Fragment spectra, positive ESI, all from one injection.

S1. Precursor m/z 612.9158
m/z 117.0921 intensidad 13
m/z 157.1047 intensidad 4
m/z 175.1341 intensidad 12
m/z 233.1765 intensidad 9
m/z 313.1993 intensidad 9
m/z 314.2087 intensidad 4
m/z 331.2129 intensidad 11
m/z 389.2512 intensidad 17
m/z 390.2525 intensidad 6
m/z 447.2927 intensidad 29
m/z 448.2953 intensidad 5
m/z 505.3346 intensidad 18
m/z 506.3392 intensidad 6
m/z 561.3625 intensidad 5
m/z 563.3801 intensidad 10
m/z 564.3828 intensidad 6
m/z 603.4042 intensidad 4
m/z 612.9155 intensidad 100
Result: Small ions: 117.0921 C6H13O2+. Elutes at 8.4 min.

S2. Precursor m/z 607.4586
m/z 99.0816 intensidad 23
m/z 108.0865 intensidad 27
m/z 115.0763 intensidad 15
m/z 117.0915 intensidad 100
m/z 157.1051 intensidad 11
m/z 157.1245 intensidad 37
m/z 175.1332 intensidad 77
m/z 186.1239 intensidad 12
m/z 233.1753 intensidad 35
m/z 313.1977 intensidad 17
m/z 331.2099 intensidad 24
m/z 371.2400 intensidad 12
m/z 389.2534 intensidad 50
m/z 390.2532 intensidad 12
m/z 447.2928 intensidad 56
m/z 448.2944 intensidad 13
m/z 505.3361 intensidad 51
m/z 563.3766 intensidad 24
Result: Small ions: 115.0763 C6H11O2+, 99.0816 C6H11O+. Elutes at 8.4 min.

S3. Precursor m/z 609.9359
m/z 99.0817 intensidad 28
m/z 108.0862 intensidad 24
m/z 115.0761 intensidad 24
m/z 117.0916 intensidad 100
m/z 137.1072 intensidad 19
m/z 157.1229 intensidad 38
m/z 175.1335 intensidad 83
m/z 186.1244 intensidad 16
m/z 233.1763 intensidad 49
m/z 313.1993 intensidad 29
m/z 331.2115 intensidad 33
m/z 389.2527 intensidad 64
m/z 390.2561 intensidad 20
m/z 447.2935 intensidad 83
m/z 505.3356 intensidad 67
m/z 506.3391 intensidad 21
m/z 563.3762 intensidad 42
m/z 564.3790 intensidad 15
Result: Small ions: 115.0761 C6H11O2+, 99.0817 C6H11O+. Elutes at 8.4 min.

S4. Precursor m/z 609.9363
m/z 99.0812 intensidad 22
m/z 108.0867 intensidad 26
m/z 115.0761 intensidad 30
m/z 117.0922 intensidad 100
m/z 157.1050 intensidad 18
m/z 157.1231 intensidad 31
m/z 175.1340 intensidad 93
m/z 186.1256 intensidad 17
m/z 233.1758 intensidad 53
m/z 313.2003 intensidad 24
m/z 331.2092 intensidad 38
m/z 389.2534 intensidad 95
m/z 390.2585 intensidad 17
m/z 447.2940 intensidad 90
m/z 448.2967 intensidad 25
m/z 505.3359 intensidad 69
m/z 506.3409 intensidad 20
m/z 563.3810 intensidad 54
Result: Small ions: 117.0922 C6H13O2+, 115.0761 C6H11O2+, 99.0812 C6H11O+. Elutes at 8.4 min.

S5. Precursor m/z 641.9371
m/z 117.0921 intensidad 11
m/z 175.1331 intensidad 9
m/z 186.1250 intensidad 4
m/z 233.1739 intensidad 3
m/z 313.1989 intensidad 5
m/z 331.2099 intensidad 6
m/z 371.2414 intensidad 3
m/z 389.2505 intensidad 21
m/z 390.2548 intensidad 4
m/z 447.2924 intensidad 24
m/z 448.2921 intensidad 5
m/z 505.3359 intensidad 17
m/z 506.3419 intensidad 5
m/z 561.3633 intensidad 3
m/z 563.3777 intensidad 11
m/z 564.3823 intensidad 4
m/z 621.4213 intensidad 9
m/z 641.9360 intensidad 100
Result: Small ions: 117.0921 C6H13O2+. Elutes at 8.6 min.

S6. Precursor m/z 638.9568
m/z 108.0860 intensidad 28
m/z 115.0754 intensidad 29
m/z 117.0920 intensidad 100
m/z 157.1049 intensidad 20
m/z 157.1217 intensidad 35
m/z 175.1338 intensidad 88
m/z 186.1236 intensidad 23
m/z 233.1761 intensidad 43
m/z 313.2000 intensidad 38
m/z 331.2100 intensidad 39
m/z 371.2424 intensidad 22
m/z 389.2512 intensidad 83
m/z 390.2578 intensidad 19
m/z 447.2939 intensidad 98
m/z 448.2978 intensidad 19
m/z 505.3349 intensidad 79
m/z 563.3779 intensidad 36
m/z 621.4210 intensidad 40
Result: Small ions: 117.0920 C6H13O2+. Elutes at 8.6 min.

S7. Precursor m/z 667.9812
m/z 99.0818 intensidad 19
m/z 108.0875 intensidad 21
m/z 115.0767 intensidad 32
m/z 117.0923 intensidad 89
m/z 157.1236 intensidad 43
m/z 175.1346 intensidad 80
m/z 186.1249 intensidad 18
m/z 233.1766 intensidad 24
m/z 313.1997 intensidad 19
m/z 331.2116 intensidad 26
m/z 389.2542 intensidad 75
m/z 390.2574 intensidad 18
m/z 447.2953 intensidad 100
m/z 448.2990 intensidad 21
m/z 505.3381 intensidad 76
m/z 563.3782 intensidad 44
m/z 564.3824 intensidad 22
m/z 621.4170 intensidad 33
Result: Small ions: 157.1236 C9H17O2+, 117.0923 C6H13O2+, 115.0767 C6H11O2+, 99.0818 C6H11O+. Elutes at 8.8 min.

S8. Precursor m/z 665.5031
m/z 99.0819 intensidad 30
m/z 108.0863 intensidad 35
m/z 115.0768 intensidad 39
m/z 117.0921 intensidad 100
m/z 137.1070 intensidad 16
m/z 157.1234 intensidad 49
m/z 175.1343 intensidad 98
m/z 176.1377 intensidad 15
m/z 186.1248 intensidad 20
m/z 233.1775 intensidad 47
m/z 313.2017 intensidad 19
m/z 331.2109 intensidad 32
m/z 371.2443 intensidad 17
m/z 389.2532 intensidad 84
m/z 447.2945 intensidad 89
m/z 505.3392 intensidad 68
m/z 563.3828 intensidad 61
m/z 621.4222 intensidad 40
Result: Small ions: 157.1234 C9H17O2+, 117.0921 C6H13O2+, 115.0768 C6H11O2+, 99.0819 C6H11O+. Elutes at 8.8 min.

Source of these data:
Species: Homo sapiens
Instrument: maXis
Run details: material: urine; method: C18 RP-UHPLC, positive, Bruker maXis Impact; clinical group: pregnant; treatment: before probiotic supplement
Data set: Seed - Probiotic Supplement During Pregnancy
